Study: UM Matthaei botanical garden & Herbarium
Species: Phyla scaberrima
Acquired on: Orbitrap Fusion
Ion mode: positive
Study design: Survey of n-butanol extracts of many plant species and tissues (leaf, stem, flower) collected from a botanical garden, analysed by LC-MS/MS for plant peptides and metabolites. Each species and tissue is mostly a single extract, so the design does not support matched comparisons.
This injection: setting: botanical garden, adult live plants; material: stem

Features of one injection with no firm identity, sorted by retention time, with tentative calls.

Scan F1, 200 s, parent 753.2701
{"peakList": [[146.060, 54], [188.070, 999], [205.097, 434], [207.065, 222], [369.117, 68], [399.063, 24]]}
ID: Ranked ion formulas (unconfirmed): C34H45N2O17+ 0.58. If C34H45N2O17+: assigned ions: 369.117 C17H21O9+, 207.065 C11H11O4+, 205.097 C11H13N2O2+, 188.070 C11H10NO2+, 146.060 C9H8NO+. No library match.

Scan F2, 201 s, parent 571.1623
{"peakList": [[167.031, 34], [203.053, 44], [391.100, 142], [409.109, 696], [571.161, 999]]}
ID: [M+Na]+ of C23H32O15; probably Sibiricose A1, COc1cc(C=CC(=O)OCC2OC(OC3(CO)OC(CO)C(O)C3O)C(O)C(O)C2O)cc(OC)c1O or a near isomer.
Structure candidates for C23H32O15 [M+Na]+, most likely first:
Sibiricose A6, COc1cc(C=CC(=O)OC2C(O)C(CO)OC2(CO)OC2OC(CO)C(O)C(O)C2O)cc(OC)c1O 13%
Sibiricose A1, COc1cc(C=CC(=O)OCC2OC(OC3(CO)OC(CO)C(O)C3O)C(O)C(O)C2O)cc(OC)c1O 4%
not listed 83%
Peaks:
m/z 571.161 C23H32NaO15+ precursor
m/z 409.109 C17H22NaO10+ (loss of C6H10O5)
m/z 391.100 C17H20NaO9+ (loss of C6H12O6)
m/z 203.053 C6H12NaO6+
m/z 167.031 C6H8NaO4+

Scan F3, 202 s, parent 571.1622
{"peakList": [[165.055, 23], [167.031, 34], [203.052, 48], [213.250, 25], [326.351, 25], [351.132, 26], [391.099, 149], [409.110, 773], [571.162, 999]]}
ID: [M+Na]+ of C23H32O15; probably Sibiricose A1, COc1cc(C=CC(=O)OCC2OC(OC3(CO)OC(CO)C(O)C3O)C(O)C(O)C2O)cc(OC)c1O or a near isomer.
Structure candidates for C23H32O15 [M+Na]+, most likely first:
Sibiricose A6, COc1cc(C=CC(=O)OC2C(O)C(CO)OC2(CO)OC2OC(CO)C(O)C(O)C2O)cc(OC)c1O 13%
Sibiricose A1, COc1cc(C=CC(=O)OCC2OC(OC3(CO)OC(CO)C(O)C3O)C(O)C(O)C2O)cc(OC)c1O 4%
not listed 83%
Peaks:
m/z 571.162 C23H32NaO15+ precursor
m/z 409.110 C17H22NaO10+ (loss of C6H10O5)
m/z 391.099 C17H20NaO9+ (loss of C6H12O6)
m/z 203.052 C6H12NaO6+
m/z 167.031 C6H8NaO4+

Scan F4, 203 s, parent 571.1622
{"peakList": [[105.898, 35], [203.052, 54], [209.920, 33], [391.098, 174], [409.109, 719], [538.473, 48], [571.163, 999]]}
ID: [M+Na]+ of C23H32O15; probably Sibiricose A1, COc1cc(C=CC(=O)OCC2OC(OC3(CO)OC(CO)C(O)C3O)C(O)C(O)C2O)cc(OC)c1O or a near isomer.
Structure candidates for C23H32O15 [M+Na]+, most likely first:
Sibiricose A6, COc1cc(C=CC(=O)OC2C(O)C(CO)OC2(CO)OC2OC(CO)C(O)C(O)C2O)cc(OC)c1O 13%
Sibiricose A1, COc1cc(C=CC(=O)OCC2OC(OC3(CO)OC(CO)C(O)C3O)C(O)C(O)C2O)cc(OC)c1O 4%
not listed 83%
Peaks:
m/z 571.163 C23H32NaO15+ precursor
m/z 409.109 C17H22NaO10+ (loss of C6H10O5)
m/z 203.052 C6H12NaO6+

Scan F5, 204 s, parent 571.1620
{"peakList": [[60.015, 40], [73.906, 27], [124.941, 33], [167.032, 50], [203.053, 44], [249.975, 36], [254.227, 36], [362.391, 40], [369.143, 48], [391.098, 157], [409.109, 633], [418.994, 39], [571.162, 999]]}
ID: [M+Na]+ of C23H32O15; a weak lead is Sibiricose A1, COc1cc(C=CC(=O)OCC2OC(OC3(CO)OC(CO)C(O)C3O)C(O)C(O)C2O)cc(OC)c1O or something close to it. This scan alone may not settle the call.
Peaks:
m/z 571.162 C23H32NaO15+ precursor
m/z 409.109 C17H22NaO10+ (loss of C6H10O5)
m/z 391.098 C17H20NaO9+ (loss of C6H12O6)

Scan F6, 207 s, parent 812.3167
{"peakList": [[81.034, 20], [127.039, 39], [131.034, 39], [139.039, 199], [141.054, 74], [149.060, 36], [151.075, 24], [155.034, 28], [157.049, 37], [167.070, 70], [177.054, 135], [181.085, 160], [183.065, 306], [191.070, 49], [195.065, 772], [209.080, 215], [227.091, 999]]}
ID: [M+NH4]+ of C34H50O21; a weak lead is COC(=O)C1=COC(OC2OC(COC3CC4C(C(=O)OC)=COC(OC5OC(CO)C(O)C(O)C5O)C4C(C)O3)C(O)C(O)C2O)C2C(C)OC(O)CC12 or something close to it. Class: Organooxygen compounds.
Structure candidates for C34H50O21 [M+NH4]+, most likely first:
COC(=O)C1=COC(OC2OC(COC3CC4C(C(=O)OC)=COC(OC5OC(CO)C(O)C(O)C5O)C4C(C)O3)C(O)C(O)C2O)C2C(C)OC(O)CC12 21%
COC(=O)C1=COC(OC2OC(CO)C(O)C(O)C2O)C2C(C)OC(OC3C(OC4OC=C(C(=O)OC)C5CC(O)OC(C)C45)OC(CO)C(O)C3O)CC12 (in silico) 3%
not listed 76%
Peaks:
m/z 227.091 C11H15O5+
m/z 209.080 C11H13O4+
m/z 195.065 C10H11O4+
m/z 191.070 C11H11O3+
m/z 183.065 C9H11O4+
m/z 181.085 C10H13O3+
m/z 177.054 C10H9O3+
m/z 167.070 C9H11O3+
m/z 141.054 C7H9O3+
m/z 139.039 C7H7O3+

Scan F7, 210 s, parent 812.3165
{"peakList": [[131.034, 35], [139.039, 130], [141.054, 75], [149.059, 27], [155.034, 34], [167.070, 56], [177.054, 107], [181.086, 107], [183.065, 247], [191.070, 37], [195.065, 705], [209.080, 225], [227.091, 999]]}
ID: [M+NH4]+ of C34H50O21; a weak lead is COC(=O)C1=COC(OC2OC(COC3CC4C(C(=O)OC)=COC(OC5OC(CO)C(O)C(O)C5O)C4C(C)O3)C(O)C(O)C2O)C2C(C)OC(O)CC12 or something close to it. Class: Organooxygen compounds.
Structure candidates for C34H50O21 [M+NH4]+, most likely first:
COC(=O)C1=COC(OC2OC(COC3CC4C(C(=O)OC)=COC(OC5OC(CO)C(O)C(O)C5O)C4C(C)O3)C(O)C(O)C2O)C2C(C)OC(O)CC12 21%
COC(=O)C1=COC(OC2OC(CO)C(O)C(O)C2O)C2C(C)OC(OC3C(OC4OC=C(C(=O)OC)C5CC(O)OC(C)C45)OC(CO)C(O)C3O)CC12 (in silico) 3%
not listed 76%
Peaks:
m/z 227.091 C11H15O5+
m/z 209.080 C11H13O4+
m/z 195.065 C10H11O4+
m/z 183.065 C9H11O4+
m/z 181.086 C10H13O3+
m/z 177.054 C10H9O3+
m/z 167.070 C9H11O3+
m/z 141.054 C7H9O3+
m/z 139.039 C7H7O3+

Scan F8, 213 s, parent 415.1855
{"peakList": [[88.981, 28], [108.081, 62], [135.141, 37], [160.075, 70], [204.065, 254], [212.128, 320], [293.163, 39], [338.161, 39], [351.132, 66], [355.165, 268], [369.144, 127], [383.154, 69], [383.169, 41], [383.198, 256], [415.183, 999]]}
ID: Precursor loses C2H6O to 369.144, C2H4O2 to 355.165. Small ions: 160.075 C10H10NO+, 108.081 C7H10N+. No confident formula. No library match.

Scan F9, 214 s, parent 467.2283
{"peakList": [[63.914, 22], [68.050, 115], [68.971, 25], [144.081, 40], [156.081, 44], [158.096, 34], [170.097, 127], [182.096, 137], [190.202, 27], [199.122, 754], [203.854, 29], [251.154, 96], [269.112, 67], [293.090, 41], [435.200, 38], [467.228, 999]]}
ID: Ion C25H31N4O5+, likely [M+H]+ of C25H30N4O5; structure open.
Peaks:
m/z 467.228 C25H31N4O5+ precursor
m/z 269.112 C12H17N2O5+ (loss of C13H14N2)
m/z 251.154 C17H19N2+
m/z 199.122 C13H15N2+
m/z 182.096 C13H12N+
m/z 170.097 C12H12N+
m/z 158.096 C11H12N+
m/z 156.081 C11H10N+
m/z 144.081 C10H10N+
m/z 68.050 C4H6N+

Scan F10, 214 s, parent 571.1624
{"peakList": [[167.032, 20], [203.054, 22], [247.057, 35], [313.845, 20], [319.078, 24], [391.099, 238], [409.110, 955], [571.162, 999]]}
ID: [M+Na]+ of C23H32O15; probably Sibiricose A1, COc1cc(C=CC(=O)OCC2OC(OC3(CO)OC(CO)C(O)C3O)C(O)C(O)C2O)cc(OC)c1O or a near isomer.
Structure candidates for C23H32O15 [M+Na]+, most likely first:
Sibiricose A6, COc1cc(C=CC(=O)OC2C(O)C(CO)OC2(CO)OC2OC(CO)C(O)C(O)C2O)cc(OC)c1O 13%
Sibiricose A1, COc1cc(C=CC(=O)OCC2OC(OC3(CO)OC(CO)C(O)C3O)C(O)C(O)C2O)cc(OC)c1O 4%
not listed 83%
Peaks:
m/z 571.162 C23H32NaO15+ precursor
m/z 409.110 C17H22NaO10+ (loss of C6H10O5)
m/z 391.099 C17H20NaO9+ (loss of C6H12O6)

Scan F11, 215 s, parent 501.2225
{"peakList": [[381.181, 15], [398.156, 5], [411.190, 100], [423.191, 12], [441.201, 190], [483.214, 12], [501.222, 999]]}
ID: Ion C26H33N2O8+, likely [M+H]+ of C26H32N2O8; structure open.
Peaks:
m/z 501.222 C26H33N2O8+ precursor
m/z 441.201 C24H29N2O6+ (loss of C2H4O2)
m/z 423.191 C24H27N2O5+ (loss of C2H6O3)
m/z 411.190 C23H27N2O5+ (loss of C3H6O3)
m/z 381.181 C22H25N2O4+ (loss of C4H8O4)

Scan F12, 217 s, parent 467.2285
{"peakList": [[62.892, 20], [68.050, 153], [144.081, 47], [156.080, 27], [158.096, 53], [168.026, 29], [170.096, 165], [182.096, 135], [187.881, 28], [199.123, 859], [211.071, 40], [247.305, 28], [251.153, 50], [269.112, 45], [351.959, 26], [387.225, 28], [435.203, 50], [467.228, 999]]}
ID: Ion C25H31N4O5+, likely [M+H]+ of C25H30N4O5; structure open.
Peaks:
m/z 467.228 C25H31N4O5+ precursor
m/z 435.203 C24H27N4O4+ (loss of CH4O)
m/z 269.112 C12H17N2O5+ (loss of C13H14N2)
m/z 251.153 C17H19N2+
m/z 211.071 C9H11N2O4+
m/z 199.123 C13H15N2+
m/z 182.096 C13H12N+
m/z 170.096 C12H12N+
m/z 158.096 C11H12N+
m/z 144.081 C10H10N+
m/z 68.050 C4H6N+

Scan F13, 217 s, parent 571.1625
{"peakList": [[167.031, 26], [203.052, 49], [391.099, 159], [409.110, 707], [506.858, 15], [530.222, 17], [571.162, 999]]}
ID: [M+Na]+ of C23H32O15; probably Sibiricose A1, COc1cc(C=CC(=O)OCC2OC(OC3(CO)OC(CO)C(O)C3O)C(O)C(O)C2O)cc(OC)c1O or a near isomer.
Structure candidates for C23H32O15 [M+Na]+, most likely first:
Sibiricose A6, COc1cc(C=CC(=O)OC2C(O)C(CO)OC2(CO)OC2OC(CO)C(O)C(O)C2O)cc(OC)c1O 13%
Sibiricose A1, COc1cc(C=CC(=O)OCC2OC(OC3(CO)OC(CO)C(O)C3O)C(O)C(O)C2O)cc(OC)c1O 4%
not listed 83%
Peaks:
m/z 571.162 C23H32NaO15+ precursor
m/z 409.110 C17H22NaO10+ (loss of C6H10O5)
m/z 391.099 C17H20NaO9+ (loss of C6H12O6)
m/z 203.052 C6H12NaO6+

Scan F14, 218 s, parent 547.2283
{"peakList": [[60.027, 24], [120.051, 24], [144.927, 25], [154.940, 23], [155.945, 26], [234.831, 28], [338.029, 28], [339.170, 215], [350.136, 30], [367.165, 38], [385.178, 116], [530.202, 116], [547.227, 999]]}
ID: Ion C27H35N2O10+, likely [M+H]+ of C27H34N2O10; structure open. This scan alone may not settle the call.
Structure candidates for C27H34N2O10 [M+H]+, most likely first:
COC(=O)C1=COC(C)C2CN3CCC4(C(=O)Nc5cc(OC6OC(CO)C(O)C(O)C6O)ccc54)C3CC12 (in silico) 9%
COC(=O)C1=COC(C)C2CN3CCC4(C(=O)Nc5c(OC6OC(CO)C(O)C(O)C6O)cccc54)C3CC12 (in silico) 4%
COC(=O)C1=COC(C)C2CN3CCC4(C(=O)Nc5ccc(OC6OC(CO)C(O)C(O)C6O)cc54)C3CC12 (in silico) 3%
not listed 84%
Peaks:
m/z 547.227 C27H35N2O10+ precursor
m/z 530.202 C27H32NO10+ (loss of NH3)
m/z 385.178 C26H25O3+ (loss of CH10N2O7)
m/z 367.165 C21H23N2O4+ (loss of C6H12O6)
m/z 350.136 C18H22O7+•
m/z 339.170 C20H23N2O3+

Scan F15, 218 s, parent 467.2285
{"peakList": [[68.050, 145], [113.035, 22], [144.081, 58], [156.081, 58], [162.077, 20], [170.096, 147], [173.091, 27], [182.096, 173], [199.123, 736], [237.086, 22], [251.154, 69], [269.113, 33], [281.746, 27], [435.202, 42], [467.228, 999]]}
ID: Ion C25H31N4O5+, likely [M+H]+ of C25H30N4O5; structure open.
Peaks:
m/z 467.228 C25H31N4O5+ precursor
m/z 435.202 C24H27N4O4+ (loss of CH4O)
m/z 269.113 C12H17N2O5+ (loss of C13H14N2)
m/z 251.154 C17H19N2+
m/z 199.123 C13H15N2+
m/z 182.096 C13H12N+
m/z 170.096 C12H12N+
m/z 156.081 C11H10N+
m/z 144.081 C10H10N+
m/z 68.050 C4H6N+

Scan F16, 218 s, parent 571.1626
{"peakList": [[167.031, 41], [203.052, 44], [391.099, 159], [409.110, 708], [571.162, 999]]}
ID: [M+Na]+ of C23H32O15; probably Sibiricose A1, COc1cc(C=CC(=O)OCC2OC(OC3(CO)OC(CO)C(O)C3O)C(O)C(O)C2O)cc(OC)c1O or a near isomer.
Structure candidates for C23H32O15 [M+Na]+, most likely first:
Sibiricose A6, COc1cc(C=CC(=O)OC2C(O)C(CO)OC2(CO)OC2OC(CO)C(O)C(O)C2O)cc(OC)c1O 13%
Sibiricose A1, COc1cc(C=CC(=O)OCC2OC(OC3(CO)OC(CO)C(O)C3O)C(O)C(O)C2O)cc(OC)c1O 4%
not listed 83%
Peaks:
m/z 571.162 C23H32NaO15+ precursor
m/z 409.110 C17H22NaO10+ (loss of C6H10O5)
m/z 391.099 C17H20NaO9+ (loss of C6H12O6)
m/z 203.052 C6H12NaO6+
m/z 167.031 C6H8NaO4+

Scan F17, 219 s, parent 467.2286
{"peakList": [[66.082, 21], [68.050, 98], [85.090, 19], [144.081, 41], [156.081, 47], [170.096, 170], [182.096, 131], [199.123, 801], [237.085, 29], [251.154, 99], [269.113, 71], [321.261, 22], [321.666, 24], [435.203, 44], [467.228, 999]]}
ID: Ion C25H31N4O5+, likely [M+H]+ of C25H30N4O5; structure open.
Peaks:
m/z 467.228 C25H31N4O5+ precursor
m/z 435.203 C24H27N4O4+ (loss of CH4O)
m/z 269.113 C12H17N2O5+ (loss of C13H14N2)
m/z 251.154 C17H19N2+
m/z 199.123 C13H15N2+
m/z 182.096 C13H12N+
m/z 170.096 C12H12N+
m/z 156.081 C11H10N+
m/z 144.081 C10H10N+
m/z 68.050 C4H6N+

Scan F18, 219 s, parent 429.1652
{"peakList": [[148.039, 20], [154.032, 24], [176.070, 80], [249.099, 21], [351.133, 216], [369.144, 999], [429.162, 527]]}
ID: Precursor loses C2H4O2 to 369.144. Ranked ion formulas (unconfirmed): C22H25N2O7+ 0.85. The first would be C22H24N2O7 as [M+H]+. If C22H25N2O7+: fragment formulas: 369.144 C20H21N2O5+, 351.133 C20H19N2O4+, 176.070 C10H10NO2+. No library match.

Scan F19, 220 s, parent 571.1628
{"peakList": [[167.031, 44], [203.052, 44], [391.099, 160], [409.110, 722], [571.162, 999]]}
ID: [M+Na]+ of C23H32O15; probably Sibiricose A1, COc1cc(C=CC(=O)OCC2OC(OC3(CO)OC(CO)C(O)C3O)C(O)C(O)C2O)cc(OC)c1O or a near isomer.
Structure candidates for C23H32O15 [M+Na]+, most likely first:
Sibiricose A6, COc1cc(C=CC(=O)OC2C(O)C(CO)OC2(CO)OC2OC(CO)C(O)C(O)C2O)cc(OC)c1O 13%
Sibiricose A1, COc1cc(C=CC(=O)OCC2OC(OC3(CO)OC(CO)C(O)C3O)C(O)C(O)C2O)cc(OC)c1O 4%
not listed 83%
Peaks:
m/z 571.162 C23H32NaO15+ precursor
m/z 409.110 C17H22NaO10+ (loss of C6H10O5)
m/z 391.099 C17H20NaO9+ (loss of C6H12O6)
m/z 203.052 C6H12NaO6+
m/z 167.031 C6H8NaO4+

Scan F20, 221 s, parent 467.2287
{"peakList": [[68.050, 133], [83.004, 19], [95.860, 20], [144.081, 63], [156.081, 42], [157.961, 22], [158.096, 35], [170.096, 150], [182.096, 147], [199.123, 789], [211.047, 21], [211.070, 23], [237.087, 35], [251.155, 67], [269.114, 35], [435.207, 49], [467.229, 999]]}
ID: Ion C25H31N4O5+, likely [M+H]+ of C25H30N4O5; structure open.
Peaks:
m/z 467.229 C25H31N4O5+ precursor
m/z 269.114 C12H17N2O5+ (loss of C13H14N2)
m/z 237.087 C11H13N2O4+
m/z 199.123 C13H15N2+
m/z 182.096 C13H12N+
m/z 170.096 C12H12N+
m/z 158.096 C11H12N+
m/z 156.081 C11H10N+
m/z 144.081 C10H10N+
m/z 68.050 C4H6N+

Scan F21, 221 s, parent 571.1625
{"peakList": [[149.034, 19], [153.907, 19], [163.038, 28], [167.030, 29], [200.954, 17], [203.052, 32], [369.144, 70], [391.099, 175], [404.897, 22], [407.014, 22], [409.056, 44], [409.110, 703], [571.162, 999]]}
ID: [M+Na]+ of C23H32O15; a weak lead is Sibiricose A1, COc1cc(C=CC(=O)OCC2OC(OC3(CO)OC(CO)C(O)C3O)C(O)C(O)C2O)cc(OC)c1O or something close to it. This scan alone may not settle the call.
Peaks:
m/z 571.162 C23H32NaO15+ precursor
m/z 409.110 C17H22NaO10+ (loss of C6H10O5)
m/z 391.099 C17H20NaO9+ (loss of C6H12O6)
m/z 203.052 C6H12NaO6+
m/z 167.030 C6H8NaO4+

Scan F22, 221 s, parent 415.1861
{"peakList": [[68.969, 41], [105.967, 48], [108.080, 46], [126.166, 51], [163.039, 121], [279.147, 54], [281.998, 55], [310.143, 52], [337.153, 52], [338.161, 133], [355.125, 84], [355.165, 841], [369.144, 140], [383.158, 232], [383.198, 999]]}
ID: Best ion formula, uncertain: C22H27N2O6+.
Peaks:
m/z 369.144 C20H21N2O5+ (loss of C2H6O)
m/z 355.165 C20H23N2O4+ (loss of C2H4O2)
m/z 338.161 C20H22N2O3+•
m/z 310.143 C19H20NO3+ (loss of C3H7NO3)
m/z 163.039 C9H7O3+
m/z 108.080 C7H10N+

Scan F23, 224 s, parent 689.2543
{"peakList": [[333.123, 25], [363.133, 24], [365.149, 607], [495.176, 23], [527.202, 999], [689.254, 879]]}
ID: Precursor loses C6H10O5 to 527.202, C12H20O10 to 365.149. Ranked ion formulas (unconfirmed): C33H41N2O14+ 0.33. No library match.

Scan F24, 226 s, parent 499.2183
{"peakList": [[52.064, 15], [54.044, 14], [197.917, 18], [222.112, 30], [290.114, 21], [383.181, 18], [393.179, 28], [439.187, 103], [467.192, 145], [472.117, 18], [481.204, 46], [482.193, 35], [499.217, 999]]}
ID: Precursor loses NH3 to 482.193, CH4O to 467.192. No confident formula. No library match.

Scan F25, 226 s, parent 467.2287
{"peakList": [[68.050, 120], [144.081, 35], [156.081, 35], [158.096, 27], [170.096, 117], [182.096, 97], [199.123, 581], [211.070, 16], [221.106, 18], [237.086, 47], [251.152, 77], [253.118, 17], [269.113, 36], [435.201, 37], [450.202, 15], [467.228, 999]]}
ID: Ion C25H31N4O5+, likely [M+H]+ of C25H30N4O5; structure open.
Peaks:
m/z 467.228 C25H31N4O5+ precursor
m/z 269.113 C12H17N2O5+ (loss of C13H14N2)
m/z 251.152 C14H21NO3+•
m/z 237.086 C11H13N2O4+
m/z 199.123 C13H15N2+
m/z 182.096 C13H12N+
m/z 170.096 C12H12N+
m/z 158.096 C11H12N+
m/z 156.081 C11H10N+
m/z 144.081 C10H10N+
m/z 68.050 C4H6N+
